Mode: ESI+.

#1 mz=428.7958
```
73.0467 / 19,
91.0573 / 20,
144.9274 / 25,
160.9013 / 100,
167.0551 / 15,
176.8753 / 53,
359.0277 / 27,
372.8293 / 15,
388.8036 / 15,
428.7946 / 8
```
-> Likely inorganic or metal-containing ion. Retention 970 s. Energy setting: 40.

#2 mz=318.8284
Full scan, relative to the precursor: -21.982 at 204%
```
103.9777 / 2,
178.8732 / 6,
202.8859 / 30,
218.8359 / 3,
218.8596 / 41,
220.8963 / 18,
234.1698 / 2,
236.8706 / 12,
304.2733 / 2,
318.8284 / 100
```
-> Likely inorganic or metal-containing ion. Retention 971 s. Energy setting: 40.

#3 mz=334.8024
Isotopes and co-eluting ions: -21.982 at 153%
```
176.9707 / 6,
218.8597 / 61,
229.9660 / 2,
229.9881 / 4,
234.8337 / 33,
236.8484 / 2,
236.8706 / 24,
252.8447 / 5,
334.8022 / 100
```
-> Likely inorganic or metal-containing ion. Retention 972 s. Energy setting: 40.

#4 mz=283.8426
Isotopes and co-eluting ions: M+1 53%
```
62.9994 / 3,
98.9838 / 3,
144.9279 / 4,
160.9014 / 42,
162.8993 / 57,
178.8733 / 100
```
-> Likely inorganic or metal-containing ion. Retention 972 s. Energy setting: 40.

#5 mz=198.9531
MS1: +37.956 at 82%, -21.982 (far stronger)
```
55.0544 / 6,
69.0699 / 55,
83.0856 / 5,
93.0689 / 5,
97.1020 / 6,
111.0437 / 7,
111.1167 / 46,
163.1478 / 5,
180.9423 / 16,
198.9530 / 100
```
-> The ion is CH6NaO6P2+. Retention 976 s. Energy setting: 40.

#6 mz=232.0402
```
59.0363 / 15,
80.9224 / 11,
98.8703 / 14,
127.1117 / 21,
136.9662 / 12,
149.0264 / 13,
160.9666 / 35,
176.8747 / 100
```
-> Likely inorganic or metal-containing ion. Retention 976 s. Energy setting: 40.

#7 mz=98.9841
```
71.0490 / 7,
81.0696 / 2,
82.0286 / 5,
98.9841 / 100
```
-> Ion formula probably H4O4P+. Possibly formed in the source. The spectrum may be mixed. Retention 978 s. Energy setting: 40.

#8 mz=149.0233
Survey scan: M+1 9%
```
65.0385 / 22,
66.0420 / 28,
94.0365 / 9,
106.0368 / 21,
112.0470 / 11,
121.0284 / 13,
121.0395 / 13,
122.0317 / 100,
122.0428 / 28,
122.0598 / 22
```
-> Ion formula probably C8H5O3+. Some main peaks are unassigned, so the spectrum may be mixed. Retention 978 s. Energy setting: 40.

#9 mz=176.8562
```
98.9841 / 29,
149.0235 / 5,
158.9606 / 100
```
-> Likely inorganic or metal-containing ion. The spectrum may be mixed. Retention 979 s. Energy setting: 40.

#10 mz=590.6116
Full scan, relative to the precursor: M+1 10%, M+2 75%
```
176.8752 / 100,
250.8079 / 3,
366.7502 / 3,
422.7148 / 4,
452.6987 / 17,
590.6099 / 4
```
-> Likely inorganic or metal-containing ion. Retention 979 s. Energy setting: 40.

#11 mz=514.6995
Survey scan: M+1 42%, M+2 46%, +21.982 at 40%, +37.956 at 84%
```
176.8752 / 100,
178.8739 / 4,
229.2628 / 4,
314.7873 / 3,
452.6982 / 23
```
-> Likely inorganic or metal-containing ion. Retention 979 s. Energy setting: 40.

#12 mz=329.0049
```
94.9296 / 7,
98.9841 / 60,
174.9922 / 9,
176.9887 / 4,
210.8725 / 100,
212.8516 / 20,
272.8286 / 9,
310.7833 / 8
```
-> Ion formula probably C9H19Cl3O4P+. What was isolated is the M+2 isotope of that ion. The spectrum may be mixed. Retention 979 s. Energy setting: 40.

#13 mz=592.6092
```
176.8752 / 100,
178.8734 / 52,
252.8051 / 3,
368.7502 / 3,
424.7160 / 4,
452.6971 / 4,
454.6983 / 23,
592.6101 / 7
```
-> Likely inorganic or metal-containing ion. Retention 980 s. Energy setting: 40.

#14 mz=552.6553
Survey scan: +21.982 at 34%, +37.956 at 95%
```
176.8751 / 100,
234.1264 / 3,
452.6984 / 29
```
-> Likely inorganic or metal-containing ion. Retention 981 s. Energy setting: 40.

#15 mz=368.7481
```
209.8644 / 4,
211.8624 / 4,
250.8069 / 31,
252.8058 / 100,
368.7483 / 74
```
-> Likely inorganic or metal-containing ion. Retention 982 s. Energy setting: 40.

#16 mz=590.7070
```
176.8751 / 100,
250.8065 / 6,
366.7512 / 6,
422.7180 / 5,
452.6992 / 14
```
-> Likely inorganic or metal-containing ion. The spectrum may be mixed. Retention 982 s. Energy setting: 40.

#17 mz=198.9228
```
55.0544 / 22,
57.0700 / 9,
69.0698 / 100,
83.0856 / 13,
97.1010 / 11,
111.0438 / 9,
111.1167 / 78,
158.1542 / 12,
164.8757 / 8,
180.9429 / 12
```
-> No confident match or formula. The spectrum may be mixed. Retention 983 s. Energy setting: 40.

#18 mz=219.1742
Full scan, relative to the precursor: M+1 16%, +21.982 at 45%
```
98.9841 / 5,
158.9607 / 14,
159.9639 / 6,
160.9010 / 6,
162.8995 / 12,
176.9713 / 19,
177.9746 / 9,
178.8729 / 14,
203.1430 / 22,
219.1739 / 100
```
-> Ion formula probably C15H23O+. Retention 983 s. Energy setting: 40.

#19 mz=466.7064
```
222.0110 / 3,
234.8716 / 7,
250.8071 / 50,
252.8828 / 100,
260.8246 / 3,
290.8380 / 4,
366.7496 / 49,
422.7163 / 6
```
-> Likely inorganic or metal-containing ion. The spectrum may be mixed. Retention 986 s. Energy setting: 40.

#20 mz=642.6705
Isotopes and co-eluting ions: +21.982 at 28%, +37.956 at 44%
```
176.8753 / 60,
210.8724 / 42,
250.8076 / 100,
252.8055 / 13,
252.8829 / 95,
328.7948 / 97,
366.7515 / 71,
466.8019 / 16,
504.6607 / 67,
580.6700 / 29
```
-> Likely inorganic or metal-containing ion. Retention 987 s. Energy setting: 40.

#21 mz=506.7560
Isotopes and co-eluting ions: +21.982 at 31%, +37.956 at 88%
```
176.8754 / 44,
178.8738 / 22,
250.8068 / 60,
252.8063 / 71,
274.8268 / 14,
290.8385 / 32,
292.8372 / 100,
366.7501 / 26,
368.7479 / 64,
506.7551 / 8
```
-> Likely inorganic or metal-containing ion. Retention 987 s. Energy setting: 40.

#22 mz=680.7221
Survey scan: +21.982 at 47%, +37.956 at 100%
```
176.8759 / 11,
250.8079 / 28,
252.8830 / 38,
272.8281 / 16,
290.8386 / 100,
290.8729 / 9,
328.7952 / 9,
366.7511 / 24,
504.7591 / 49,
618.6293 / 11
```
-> Likely inorganic or metal-containing ion. Retention 989 s. Energy setting: 40.

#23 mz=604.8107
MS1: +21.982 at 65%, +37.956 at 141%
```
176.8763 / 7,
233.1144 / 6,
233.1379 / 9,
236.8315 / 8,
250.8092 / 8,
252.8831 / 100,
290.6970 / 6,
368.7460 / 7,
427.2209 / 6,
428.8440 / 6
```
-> Likely inorganic or metal-containing ion. Retention 990 s. Energy setting: 40.

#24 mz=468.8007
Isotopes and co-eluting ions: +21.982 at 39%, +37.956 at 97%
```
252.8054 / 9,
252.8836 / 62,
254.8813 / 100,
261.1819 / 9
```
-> Likely inorganic or metal-containing ion. Retention 990 s. Energy setting: 40.

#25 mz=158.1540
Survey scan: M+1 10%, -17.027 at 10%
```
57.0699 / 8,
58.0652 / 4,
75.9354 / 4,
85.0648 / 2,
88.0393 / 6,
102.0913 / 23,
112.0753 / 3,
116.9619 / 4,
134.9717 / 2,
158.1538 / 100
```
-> Likely formula C9H19NO ([M+H]+, ion C9H20NO+). Retention 993 s. Energy setting: 40.
Assigned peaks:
57.0699: C4H9+
58.0652: C3H8N+
85.0648: C5H9O+ loss of C4H11N
102.0913: C5H12NO+ loss of C4H8
158.1538: precursor

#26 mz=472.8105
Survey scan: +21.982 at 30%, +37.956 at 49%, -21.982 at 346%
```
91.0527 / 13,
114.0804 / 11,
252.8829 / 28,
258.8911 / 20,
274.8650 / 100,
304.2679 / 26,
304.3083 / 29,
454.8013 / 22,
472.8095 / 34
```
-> Likely inorganic or metal-containing ion. Retention 994 s. Energy setting: 40.

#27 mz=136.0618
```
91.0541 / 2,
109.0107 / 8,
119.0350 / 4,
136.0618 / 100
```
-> The ion is C5H6N5+. The spectrum may be mixed. Retention 995 s. Energy setting: 40.

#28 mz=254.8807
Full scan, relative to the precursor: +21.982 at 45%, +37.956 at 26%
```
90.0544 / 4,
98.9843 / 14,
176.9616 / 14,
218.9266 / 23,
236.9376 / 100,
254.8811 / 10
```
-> Likely inorganic or metal-containing ion. Retention 995 s. Energy setting: 40.

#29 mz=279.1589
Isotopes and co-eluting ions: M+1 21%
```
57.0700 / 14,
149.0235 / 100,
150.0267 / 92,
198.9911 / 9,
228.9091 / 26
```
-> Likely formula C16H22O4 ([M+H]+, ion C16H23O4+). Some main peaks are unassigned, so the spectrum may be mixed. Retention 996 s. Energy setting: 40.

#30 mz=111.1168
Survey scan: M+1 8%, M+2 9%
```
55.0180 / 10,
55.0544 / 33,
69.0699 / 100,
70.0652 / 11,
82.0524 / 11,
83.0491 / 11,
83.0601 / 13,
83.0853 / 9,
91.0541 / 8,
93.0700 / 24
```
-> Losses from the precursor: C3H6 to 69.0699, C4H8 to 55.0544. Small ions: 83.0853 C6H11+, 69.0699 C5H9+, 55.0544 C4H7+. Retention 997 s. Energy setting: 40.

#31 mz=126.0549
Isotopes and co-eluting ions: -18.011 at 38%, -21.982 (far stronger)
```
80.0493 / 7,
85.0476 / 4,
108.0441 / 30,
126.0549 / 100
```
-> Likely formula C6H7NO2 ([M+H]+, ion C6H8NO2+). Retention 999 s. Energy setting: 40.
Assigned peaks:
80.0493: C5H6N+ loss of CH2O2
108.0441: C6H6NO+ loss of H2O
126.0549: precursor

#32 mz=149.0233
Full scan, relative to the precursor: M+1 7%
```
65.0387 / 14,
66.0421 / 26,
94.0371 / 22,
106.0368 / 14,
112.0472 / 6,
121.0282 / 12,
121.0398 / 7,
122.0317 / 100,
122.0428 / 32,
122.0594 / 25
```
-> Ion formula probably C8H5O3+. Possibly formed in the source. Some main peaks are unassigned, so the spectrum may be mixed. Retention 999 s. Energy setting: 40.

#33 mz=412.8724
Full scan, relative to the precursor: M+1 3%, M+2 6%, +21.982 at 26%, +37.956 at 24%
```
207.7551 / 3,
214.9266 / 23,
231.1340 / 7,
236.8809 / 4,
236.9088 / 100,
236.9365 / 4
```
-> Likely inorganic or metal-containing ion. A better scan would help confirm this. Retention 1000 s. Energy setting: 40.

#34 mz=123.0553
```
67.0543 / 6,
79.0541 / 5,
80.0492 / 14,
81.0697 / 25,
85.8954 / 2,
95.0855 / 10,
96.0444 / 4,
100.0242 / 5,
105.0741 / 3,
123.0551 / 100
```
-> The ion is C6H7N2O+. The spectrum may be mixed. Retention 1000 s. Energy setting: 40.

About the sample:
Mass spectrometer: Thermo Q Exactive HF-X Orbitrap
Method: data-dependent MS/MS, positive mode
Run type: pooled QC
Sample: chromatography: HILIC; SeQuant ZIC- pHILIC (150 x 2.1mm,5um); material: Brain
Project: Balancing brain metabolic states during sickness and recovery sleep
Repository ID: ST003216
